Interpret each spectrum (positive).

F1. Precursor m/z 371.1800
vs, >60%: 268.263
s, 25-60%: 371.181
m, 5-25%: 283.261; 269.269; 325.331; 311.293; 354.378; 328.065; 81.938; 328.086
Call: Likely siloxane background ion. A better scan would help confirm this. tR 8.5 min.

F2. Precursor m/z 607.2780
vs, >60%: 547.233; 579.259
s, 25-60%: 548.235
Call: Likely siloxane background ion. A better scan would help confirm this. tR 9.0 min.

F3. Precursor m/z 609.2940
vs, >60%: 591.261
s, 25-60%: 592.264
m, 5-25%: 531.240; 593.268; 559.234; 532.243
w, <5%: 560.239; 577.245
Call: Likely siloxane background ion. A better scan would help confirm this. tR 9.6 min.

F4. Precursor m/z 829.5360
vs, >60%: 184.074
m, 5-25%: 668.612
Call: Likely siloxane background ion. A better scan would help confirm this. tR 9.7 min.

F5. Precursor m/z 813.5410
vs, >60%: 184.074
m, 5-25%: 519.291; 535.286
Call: Likely siloxane background ion. A better scan would help confirm this. tR 10.1 min.

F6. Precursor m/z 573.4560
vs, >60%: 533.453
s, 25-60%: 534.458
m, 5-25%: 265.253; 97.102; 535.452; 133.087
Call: Likely siloxane background ion. A better scan would help confirm this. tR 10.8 min.

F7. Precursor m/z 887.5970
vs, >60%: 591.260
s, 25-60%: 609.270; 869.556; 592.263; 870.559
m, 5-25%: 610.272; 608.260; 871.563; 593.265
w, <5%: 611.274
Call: Likely siloxane background ion. A better scan would help confirm this. tR 11.0 min.

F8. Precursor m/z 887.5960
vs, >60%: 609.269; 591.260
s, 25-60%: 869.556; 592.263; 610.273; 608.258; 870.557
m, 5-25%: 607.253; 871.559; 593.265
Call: Likely siloxane background ion. A better scan would help confirm this. tR 11.4 min.

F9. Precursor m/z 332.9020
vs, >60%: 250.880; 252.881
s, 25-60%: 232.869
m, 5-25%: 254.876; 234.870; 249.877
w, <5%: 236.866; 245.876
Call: Likely inorganic or metal-containing ion. tR 11.7 min.

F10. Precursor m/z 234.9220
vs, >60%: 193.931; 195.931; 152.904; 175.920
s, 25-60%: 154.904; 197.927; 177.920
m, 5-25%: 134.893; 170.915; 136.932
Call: Likely inorganic or metal-containing ion. tR 11.7 min.

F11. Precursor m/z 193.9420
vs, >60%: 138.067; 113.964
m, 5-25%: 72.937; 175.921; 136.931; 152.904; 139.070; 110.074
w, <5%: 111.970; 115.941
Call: Likely inorganic or metal-containing ion. tR 11.9 min.

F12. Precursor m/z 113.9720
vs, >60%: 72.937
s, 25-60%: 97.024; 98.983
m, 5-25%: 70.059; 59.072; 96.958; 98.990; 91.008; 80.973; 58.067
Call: Likely inorganic or metal-containing ion. A better scan would help confirm this. tR 12.0 min.

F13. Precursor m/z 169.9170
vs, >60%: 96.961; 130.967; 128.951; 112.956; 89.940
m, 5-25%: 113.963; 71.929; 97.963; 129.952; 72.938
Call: Likely inorganic or metal-containing ion. tR 12.0 min.

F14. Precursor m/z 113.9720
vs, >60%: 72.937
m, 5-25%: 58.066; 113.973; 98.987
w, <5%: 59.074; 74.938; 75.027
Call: Likely inorganic or metal-containing ion. tR 12.8 min.

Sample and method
Organism or sample type: Camellia sinensis
Sample: material: green tea
Study: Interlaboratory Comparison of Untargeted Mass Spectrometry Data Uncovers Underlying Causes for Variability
